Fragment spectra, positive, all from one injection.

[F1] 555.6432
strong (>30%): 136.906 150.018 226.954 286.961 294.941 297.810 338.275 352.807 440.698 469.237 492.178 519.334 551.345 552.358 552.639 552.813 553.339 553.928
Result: Likely inorganic or metal-containing ion. Confidence 0.65. Elutes at 9.8 min.

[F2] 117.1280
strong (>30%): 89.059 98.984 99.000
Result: Ion formula probably C7H17O+. Elutes at 3.5 min.

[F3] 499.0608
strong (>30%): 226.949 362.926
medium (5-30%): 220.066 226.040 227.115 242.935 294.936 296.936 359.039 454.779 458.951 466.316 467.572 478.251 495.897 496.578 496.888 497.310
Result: Likely inorganic or metal-containing ion. Confidence 0.65. Elutes at 10.1 min.

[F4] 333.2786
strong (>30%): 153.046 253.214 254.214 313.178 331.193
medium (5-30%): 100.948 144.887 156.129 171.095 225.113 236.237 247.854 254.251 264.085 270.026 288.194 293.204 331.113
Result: Ion formula probably C20H38NaO2+. Another ion of the same compound would help confirm this. Much of the strong signal is not assigned to this ion. Elutes at 5.9 min.

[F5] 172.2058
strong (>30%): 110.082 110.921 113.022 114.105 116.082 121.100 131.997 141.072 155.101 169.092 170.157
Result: Ion formula probably C11H26N+. Much of the strong signal is not assigned to this ion. Elutes at 4.7 min.

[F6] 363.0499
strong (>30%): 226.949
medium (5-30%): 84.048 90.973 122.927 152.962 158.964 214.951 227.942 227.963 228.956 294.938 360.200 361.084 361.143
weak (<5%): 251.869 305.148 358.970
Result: Likely inorganic or metal-containing ion. Confidence 0.80. Elutes at 9.7 min.

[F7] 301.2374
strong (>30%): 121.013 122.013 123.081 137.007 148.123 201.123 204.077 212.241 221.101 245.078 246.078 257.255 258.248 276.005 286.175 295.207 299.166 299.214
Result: Ion formula probably C17H33O4+. A better scan would help confirm this. Elutes at 6.4 min.

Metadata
Organism: Homo sapiens
Acquired on: maXis
Sample metadata: material: skin swab; method: electrospray ionization (positive), C18 reverse phase, maXis Impact; clinical group: healthy; extract: ethanol-water (1:1)
Title: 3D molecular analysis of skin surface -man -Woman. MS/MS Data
